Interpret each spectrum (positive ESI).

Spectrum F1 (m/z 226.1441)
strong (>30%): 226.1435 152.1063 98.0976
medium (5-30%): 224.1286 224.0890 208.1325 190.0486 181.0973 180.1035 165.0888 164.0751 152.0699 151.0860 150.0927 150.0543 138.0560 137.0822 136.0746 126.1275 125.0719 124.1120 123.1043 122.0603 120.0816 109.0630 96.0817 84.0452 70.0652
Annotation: Best ion formula, uncertain: C12H20NO3+. A better scan would help confirm this. Elutes at 0.5 min.

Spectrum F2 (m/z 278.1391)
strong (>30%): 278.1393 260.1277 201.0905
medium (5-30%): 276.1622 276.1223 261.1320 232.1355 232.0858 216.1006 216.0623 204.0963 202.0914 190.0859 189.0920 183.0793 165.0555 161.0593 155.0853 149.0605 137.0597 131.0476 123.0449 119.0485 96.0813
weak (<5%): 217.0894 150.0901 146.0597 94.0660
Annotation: Fragments: 260.1277 C15H18NO3+, 201.0905 C13H13O2+, 137.0597 C8H9O2+. Likely formula C15H19NO4 ([M+H]+, ion C15H20NO4+). Elutes at 0.5 min.

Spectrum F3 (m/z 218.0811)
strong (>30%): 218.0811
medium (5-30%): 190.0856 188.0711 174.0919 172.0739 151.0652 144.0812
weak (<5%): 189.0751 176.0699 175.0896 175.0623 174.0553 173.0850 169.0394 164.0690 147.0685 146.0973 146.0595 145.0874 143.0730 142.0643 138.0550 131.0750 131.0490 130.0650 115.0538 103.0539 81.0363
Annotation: Fragment formulas: 190.0856 C11H12NO2+, 188.0711 C11H10NO2+, 176.0699 C10H10NO2+, 174.0919 C11H12NO+, 174.0553 C10H8NO2+, 144.0812 C10H10N+. Likely formula C12H11NO3 ([M+H]+, ion C12H12NO3+). Elutes at 0.6 min.

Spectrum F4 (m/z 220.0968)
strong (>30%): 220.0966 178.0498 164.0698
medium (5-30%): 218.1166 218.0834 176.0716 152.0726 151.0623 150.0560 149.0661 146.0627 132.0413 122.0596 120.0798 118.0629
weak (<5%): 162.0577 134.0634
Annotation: Best ion formula, uncertain: C12H14NO3+. This spectrum alone may not be enough to confirm it. Elutes at 1.0 min.

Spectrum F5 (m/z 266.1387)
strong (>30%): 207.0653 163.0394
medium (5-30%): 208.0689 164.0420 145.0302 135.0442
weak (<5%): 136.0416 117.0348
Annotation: Tentatively Caffeoylcholine, C[N+](C)(C)CCOC(=O)C=Cc1ccc(O)c(O)c1 (C14H20NO4, [M]+). Likely class: Cinnamic acids and derivatives. Elutes at 1.0 min.
Possible structures for C14H20NO4 [M]+ (probability): 69% Caffeoylcholine, C[N+](C)(C)CCOC(=O)C=Cc1ccc(O)c(O)c1 | 31% something else

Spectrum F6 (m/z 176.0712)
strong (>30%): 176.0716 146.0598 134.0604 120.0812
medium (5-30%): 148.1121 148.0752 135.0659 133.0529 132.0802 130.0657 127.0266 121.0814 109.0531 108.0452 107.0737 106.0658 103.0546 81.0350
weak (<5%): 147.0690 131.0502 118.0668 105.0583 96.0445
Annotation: Peaks explained: 134.0604 C8H8NO+, 120.0812 C8H10N+. Likely formula C10H9NO2 ([M+H]+, ion C10H10NO2+). Elutes at 1.3 min.

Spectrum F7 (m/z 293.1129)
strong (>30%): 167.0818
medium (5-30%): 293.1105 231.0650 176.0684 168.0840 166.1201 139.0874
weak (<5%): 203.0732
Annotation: Candidate ion formulas, none certain: C14H17N2O5+ (57% of fragment height). Low-mass fragments fit 167.0818 C8H11N2O2+. Elutes at 1.7 min.

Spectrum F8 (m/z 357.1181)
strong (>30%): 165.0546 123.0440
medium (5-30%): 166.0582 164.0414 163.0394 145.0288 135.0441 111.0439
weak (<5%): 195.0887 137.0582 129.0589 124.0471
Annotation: Peaks explained: 165.0546 C9H9O3+, 135.0441 C8H7O2+, 123.0440 C7H7O2+. [M+H]+ of C16H20O9; a weak lead is O=C(CCc1ccc(O)c(O)c1)OC1CC(O)(C(=O)O)CC(O)C1O or something close to it. Likely class: Organooxygen compounds. Elutes at 1.9 min.
Possible structures for C16H20O9 [M+H]+ (probability): 36% O=C(CCc1ccc(O)c(O)c1)OC1CC(O)(C(=O)O)CC(O)C1O | 3% O=C(CCc1ccc(O)c(O)c1)OC1C(O)CC(O)(C(=O)O)CC1O (in silico) | 61% something else

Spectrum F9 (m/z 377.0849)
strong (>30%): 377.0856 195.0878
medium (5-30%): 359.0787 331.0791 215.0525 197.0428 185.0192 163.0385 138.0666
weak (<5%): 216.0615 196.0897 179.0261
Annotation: The ion is C16H18NaO9+. A better scan would help confirm this. Elutes at 2.1 min.

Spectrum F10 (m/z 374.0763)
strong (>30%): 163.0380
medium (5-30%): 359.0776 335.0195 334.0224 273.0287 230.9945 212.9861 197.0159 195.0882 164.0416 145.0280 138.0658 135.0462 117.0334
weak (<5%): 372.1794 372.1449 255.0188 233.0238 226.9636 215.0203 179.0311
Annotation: Candidate ion formulas, none certain: C12H16N5O7S+ (72% of fragment height). Low-mass fragments fit 138.0658 C6H8N3O+. Elutes at 2.2 min.

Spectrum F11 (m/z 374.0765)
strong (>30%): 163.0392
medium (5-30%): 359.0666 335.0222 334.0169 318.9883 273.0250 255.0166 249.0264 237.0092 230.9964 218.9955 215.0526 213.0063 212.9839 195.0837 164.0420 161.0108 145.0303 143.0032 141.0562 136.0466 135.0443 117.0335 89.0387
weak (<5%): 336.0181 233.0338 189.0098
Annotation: Low-mass fragments fit 89.0387 C7H5+. Elutes at 2.2 min.

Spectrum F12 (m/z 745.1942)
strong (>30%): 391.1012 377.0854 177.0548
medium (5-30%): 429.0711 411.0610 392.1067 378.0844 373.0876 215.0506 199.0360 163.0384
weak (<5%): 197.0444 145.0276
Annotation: Peaks explained: 429.0711 C10H21O18+, 411.0610 C10H19O17+, 391.1012 C17H20NaO9+, 377.0854 C16H18NaO9+, 199.0360 C10H8NaO3+, 177.0548 C10H9O3+. Likely formula C33H38O18 ([M+Na]+, ion C33H38NaO18+). Elutes at 2.3 min.

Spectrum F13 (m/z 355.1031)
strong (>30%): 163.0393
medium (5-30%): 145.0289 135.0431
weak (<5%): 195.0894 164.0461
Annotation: [M+H]+ of C16H18O9, probably Chlorogenic Acid, O=C(C=Cc1ccc(O)c(O)c1)OC1CC(O)(C(=O)O)CC(O)C1O. Elutes at 2.5 min.
Possible structures for C16H18O9 [M+H]+ (probability): 87% Chlorogenic Acid, O=C(C=Cc1ccc(O)c(O)c1)OC1CC(O)(C(=O)O)CC(O)C1O | 4% Cryptochlorogenic acid, O=C(C=Cc1ccc(O)c(O)c1)OC1C(O)CC(O)(C(=O)O)CC1O | 9% something else

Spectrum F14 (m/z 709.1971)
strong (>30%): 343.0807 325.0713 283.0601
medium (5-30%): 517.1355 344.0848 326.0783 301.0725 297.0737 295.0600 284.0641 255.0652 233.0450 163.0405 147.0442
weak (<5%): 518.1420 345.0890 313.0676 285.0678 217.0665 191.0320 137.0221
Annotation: Peaks explained: 517.1355 C25H25O12+, 343.0807 C18H15O7+, 325.0713 C18H13O6+, 283.0601 C16H11O5+. Likely formula C32H36O18 ([M+H]+, ion C32H37O18+). Elutes at 2.6 min.

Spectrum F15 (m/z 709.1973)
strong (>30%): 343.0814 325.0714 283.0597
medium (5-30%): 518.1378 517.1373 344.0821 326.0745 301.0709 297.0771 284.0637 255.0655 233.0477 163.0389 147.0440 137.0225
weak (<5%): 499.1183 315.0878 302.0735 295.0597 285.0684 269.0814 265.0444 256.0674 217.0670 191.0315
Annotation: Peaks explained: 343.0814 C18H15O7+, 325.0714 C18H13O6+, 283.0597 C16H11O5+, 255.0655 C15H11O4+. Likely formula C32H36O18 ([M+H]+, ion C32H37O18+). Elutes at 2.7 min.

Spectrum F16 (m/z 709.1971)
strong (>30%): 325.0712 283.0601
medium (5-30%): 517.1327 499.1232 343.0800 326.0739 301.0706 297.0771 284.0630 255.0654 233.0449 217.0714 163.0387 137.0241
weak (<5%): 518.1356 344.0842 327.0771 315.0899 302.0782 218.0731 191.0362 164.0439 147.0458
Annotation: Main product ions: 517.1327 C25H25O12+, 325.0712 C18H13O6+, 301.0706 C16H13O6+, 283.0601 C16H11O5+. Likely formula C32H36O18 ([M+H]+, ion C32H37O18+). Elutes at 2.8 min.

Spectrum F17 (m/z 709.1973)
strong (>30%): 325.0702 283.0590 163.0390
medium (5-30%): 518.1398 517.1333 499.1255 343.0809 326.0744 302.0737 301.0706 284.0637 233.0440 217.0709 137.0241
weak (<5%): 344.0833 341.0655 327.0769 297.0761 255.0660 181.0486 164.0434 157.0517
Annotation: Assigned ions: 517.1333 C25H25O12+, 343.0809 C18H15O7+, 325.0702 C18H13O6+, 301.0706 C16H13O6+, 233.0440 C12H9O5+, 137.0241 C7H5O3+. Likely formula C32H36O18 ([M+H]+, ion C32H37O18+). Elutes at 2.9 min.

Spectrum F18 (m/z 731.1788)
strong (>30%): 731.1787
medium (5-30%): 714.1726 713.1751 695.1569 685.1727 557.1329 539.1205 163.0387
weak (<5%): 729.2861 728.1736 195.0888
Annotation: Likely formula C32H36O18 ([M+Na]+, ion C32H36NaO18+). Elutes at 2.9 min.

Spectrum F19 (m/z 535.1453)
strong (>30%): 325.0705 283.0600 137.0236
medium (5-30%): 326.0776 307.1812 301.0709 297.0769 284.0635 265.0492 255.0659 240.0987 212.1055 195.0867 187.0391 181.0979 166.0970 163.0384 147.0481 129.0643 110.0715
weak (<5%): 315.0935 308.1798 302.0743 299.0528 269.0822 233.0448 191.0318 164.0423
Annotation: Assigned ions: 325.0705 C18H13O6+, 283.0600 C16H11O5+, 195.0867 C7H15O6+, 137.0236 C7H5O3+. Best ion formula, uncertain: C25H27O13+. Elutes at 2.9 min.

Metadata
Source given for the study: food metagenome
Mass spectrometer: maXis
Study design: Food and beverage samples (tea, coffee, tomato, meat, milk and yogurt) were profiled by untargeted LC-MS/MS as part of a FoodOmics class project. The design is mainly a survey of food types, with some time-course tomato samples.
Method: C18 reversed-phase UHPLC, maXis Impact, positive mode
Material: coffee
Extract: ethanol
Study: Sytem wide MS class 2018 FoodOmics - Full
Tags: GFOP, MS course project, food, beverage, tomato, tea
